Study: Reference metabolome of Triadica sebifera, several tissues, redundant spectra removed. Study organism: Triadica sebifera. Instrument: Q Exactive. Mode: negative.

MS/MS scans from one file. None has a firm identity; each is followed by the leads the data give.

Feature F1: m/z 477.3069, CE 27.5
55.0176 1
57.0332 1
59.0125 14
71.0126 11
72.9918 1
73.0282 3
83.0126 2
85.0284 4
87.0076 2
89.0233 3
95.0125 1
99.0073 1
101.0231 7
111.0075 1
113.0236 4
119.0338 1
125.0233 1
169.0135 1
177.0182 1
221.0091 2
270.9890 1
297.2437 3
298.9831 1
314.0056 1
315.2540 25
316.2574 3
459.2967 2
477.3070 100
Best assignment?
Tentative composition C24H45O9-. This spectrum alone may not be enough to confirm it.

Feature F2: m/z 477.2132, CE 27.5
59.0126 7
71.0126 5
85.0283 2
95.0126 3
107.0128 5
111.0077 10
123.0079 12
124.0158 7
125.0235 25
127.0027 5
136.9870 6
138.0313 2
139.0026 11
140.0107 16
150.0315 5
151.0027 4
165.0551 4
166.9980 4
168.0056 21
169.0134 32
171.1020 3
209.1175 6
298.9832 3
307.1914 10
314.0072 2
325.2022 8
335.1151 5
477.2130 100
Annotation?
Small ions: 150.0315 C6H4N3O2-, 138.0313 C5H4N3O2-.

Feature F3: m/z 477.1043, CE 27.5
59.0125 27
71.0126 14
101.0234 13
125.0233 15
169.0133 17
187.0030 8
189.0187 11
242.0224 8
243.0296 93 C13H7O5-
244.0011 13
244.0330 9
245.0091 19
270.9886 18
271.0615 11 C15H11O5-
314.0069 9
318.0742 12 C16H14O7-•
331.0815 10
333.1349 8
357.0981 11 C19H17O7- loss of C3H4O5
361.1293 75 C19H21O7- loss of C3O5
362.1335 8
389.1243 77 C20H21O8- loss of C2O4
390.1290 11
405.1176 11
415.1023 9
433.1137 100 C21H21O10- loss of CO2
434.1183 10
477.1047 33 C22H21O12- (precursor)
What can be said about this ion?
Tentative composition C22H21O12-.

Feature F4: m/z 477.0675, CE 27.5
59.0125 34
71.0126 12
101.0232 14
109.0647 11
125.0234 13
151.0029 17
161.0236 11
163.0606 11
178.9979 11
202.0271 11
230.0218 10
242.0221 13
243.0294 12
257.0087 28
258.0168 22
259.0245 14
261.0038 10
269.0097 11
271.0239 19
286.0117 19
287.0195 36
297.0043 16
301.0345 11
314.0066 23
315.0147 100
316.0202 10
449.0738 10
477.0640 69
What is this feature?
Precursor loses CO to 449.0738, C6H10O5 to 315.0147, C6H12O6 to 297.0043.

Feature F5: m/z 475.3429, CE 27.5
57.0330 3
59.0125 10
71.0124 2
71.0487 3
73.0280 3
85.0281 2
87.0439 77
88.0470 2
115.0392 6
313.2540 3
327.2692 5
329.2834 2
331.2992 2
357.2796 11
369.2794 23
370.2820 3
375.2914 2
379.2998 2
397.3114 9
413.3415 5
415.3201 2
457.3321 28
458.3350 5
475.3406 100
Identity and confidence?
Ion formula C29H47O5-; adduct and structure open.

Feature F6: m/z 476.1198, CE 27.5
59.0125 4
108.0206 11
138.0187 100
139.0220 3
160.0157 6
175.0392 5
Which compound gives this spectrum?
Small ions: 108.0206 C4H2N3O-. Formula candidates: C24H19FN5O3S- (score 0.13, explains 100%).

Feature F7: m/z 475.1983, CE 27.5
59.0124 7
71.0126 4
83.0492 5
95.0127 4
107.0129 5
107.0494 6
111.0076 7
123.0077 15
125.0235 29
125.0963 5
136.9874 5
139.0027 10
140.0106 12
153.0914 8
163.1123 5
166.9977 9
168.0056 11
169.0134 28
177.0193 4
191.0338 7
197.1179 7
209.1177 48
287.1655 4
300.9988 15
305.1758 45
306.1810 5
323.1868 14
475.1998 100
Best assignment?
Formula candidates: C26H27N4O5- (score 0.17, explains 86%).

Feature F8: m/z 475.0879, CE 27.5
59.0126 15
71.0126 7
101.0232 5
107.0127 4
125.0235 9
169.0138 9 C7H5O5-
200.0110 6
209.1181 4
229.0125 4
239.0343 5
253.0507 8 C15H9O4-
259.9961 32
267.0320 6
267.0635 5
281.0454 6 C16H9O5- loss of C6H10O7
295.0603 5
296.0665 4
298.0483 10
300.9986 9
323.0564 4
325.0357 8 C17H9O7- loss of C5H10O5
325.1135 9
326.0451 4
340.0598 7
355.0823 15 C19H15O7- loss of C3H4O5
399.0722 100 C20H15O9- loss of C2H4O3
400.0756 11
475.0891 20 C22H19O12- (precursor)
Best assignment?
Ion C22H19O12-, likely [M-H]- of C22H20O12; structure open.

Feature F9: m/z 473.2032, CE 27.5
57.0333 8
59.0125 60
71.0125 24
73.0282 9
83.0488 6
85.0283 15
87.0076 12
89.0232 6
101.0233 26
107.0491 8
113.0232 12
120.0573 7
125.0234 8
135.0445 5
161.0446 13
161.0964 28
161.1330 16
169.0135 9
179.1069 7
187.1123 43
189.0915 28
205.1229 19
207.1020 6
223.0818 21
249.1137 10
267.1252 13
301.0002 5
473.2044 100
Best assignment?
Ion C22H33O11-, likely [M-H]- of C22H34O11; structure open.

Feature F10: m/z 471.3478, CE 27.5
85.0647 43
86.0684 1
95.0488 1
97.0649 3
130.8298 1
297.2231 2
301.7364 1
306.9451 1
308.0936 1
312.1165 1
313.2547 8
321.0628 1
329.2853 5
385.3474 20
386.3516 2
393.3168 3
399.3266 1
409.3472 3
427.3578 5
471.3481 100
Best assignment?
Precursor loses CO2 to 427.3578, C3H2O3 to 385.3474.

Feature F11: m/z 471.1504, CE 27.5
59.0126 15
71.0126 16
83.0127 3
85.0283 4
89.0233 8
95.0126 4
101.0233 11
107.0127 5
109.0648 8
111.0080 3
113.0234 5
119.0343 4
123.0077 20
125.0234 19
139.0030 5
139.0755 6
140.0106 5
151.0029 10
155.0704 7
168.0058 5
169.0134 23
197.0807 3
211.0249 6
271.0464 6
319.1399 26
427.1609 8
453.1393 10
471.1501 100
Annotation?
Precursor loses H2O to 453.1393, CO2 to 427.1609.

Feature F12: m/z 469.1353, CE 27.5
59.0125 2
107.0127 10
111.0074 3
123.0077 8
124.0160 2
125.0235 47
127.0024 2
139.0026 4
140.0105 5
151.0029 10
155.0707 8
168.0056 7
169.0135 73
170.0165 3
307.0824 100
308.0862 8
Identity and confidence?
Likely metal adduct ion.

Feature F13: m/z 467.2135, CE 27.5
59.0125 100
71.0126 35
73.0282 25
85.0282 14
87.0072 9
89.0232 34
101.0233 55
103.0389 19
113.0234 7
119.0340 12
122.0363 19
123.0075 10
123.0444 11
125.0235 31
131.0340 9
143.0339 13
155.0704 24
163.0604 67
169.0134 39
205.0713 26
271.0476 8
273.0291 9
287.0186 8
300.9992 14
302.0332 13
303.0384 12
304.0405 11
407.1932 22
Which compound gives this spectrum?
Precursor loses C2H4O2 to 407.1932. Small ions: 122.0363 C5H4N3O-.

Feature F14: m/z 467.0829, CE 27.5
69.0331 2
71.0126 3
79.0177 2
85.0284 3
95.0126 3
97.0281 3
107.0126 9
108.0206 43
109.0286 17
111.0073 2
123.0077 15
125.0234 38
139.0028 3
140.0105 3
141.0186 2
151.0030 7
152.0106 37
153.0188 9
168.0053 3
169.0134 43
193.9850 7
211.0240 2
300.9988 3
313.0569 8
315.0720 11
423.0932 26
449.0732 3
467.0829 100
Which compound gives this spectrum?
Precursor loses CO2 to 423.0932. Small ions: 108.0206 C4H2N3O-. Formula candidates: C14H20N4O12P- (score 0.10, explains 100%).

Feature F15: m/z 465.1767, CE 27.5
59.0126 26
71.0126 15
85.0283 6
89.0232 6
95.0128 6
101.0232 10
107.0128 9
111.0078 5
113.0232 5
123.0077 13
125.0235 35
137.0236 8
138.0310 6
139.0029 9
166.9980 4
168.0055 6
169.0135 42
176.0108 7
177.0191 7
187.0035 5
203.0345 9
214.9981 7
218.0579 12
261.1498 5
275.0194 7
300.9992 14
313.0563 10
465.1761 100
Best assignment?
Ion C23H29O10-, likely [M-H]- of C23H30O10; structure open.

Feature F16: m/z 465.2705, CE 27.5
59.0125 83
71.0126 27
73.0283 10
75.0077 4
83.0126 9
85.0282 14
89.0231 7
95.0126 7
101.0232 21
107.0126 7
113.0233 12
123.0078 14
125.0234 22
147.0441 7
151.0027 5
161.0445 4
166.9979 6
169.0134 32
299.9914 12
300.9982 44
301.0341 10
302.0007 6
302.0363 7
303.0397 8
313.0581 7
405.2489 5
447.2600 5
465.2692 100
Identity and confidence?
Tentative composition C22H41O10-.

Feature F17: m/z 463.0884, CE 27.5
109.0285 25
121.0648 11
125.0235 24
137.0235 100
153.0912 17
164.0108 18
165.0186 56 C8H5O4-
169.0134 21 C7H5O5-
177.0186 66 C9H5O4-
178.9978 11
179.0347 11 C9H7O4-
202.9977 16
203.0350 14 C11H7O4-
208.0008 42
209.0087 56 C9H5O6-
221.0088 68
246.9882 77
299.0919 18 C17H15O5- loss of C4H4O7
299.9913 13
300.0277 23 C15H8O7-•
300.9981 13
301.0347 11 C15H9O7- loss of C6H10O5
331.1183 37 C18H19O6- loss of C3O6
343.0823 23 C18H15O7- loss of C3H4O5
361.0925 11 C18H17O8- loss of C3H2O4
375.1084 35 C19H19O8- loss of C2O4
401.0874 23 C20H17O9- loss of CH2O3
463.0893 12 C21H19O12- (precursor)
What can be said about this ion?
Ion C21H19O12-, likely [M-H]- of C21H20O12; structure open.

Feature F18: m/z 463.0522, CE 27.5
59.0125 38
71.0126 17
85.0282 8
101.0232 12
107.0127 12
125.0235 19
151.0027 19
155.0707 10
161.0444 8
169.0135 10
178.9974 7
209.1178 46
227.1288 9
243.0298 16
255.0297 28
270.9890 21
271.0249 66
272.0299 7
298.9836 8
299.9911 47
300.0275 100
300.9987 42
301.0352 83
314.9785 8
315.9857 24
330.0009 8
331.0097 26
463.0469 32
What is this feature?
Precursor loses C5H8O4 to 331.0097, C6H10O5 to 300.9987.

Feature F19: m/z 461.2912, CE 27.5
59.0124 2
97.0643 1
111.0074 2
123.0072 1
125.0228 2
136.9866 2
139.0026 3
140.0104 4
168.0056 5
169.0128 3
207.1014 1
225.1117 1
397.2742 10 C26H37O3- loss of CH2O2 + H2O
398.2773 2
399.2900 50 C26H39O3- loss of CH2O3
400.2935 8
417.3012 16 C26H41O4- loss of CO2
418.3038 2
443.2802 3 C27H39O5- loss of H2O
461.2895 100 C27H41O6- (precursor)
What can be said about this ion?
Ion C27H41O6-, likely [M-H]- of C27H42O6; structure open.
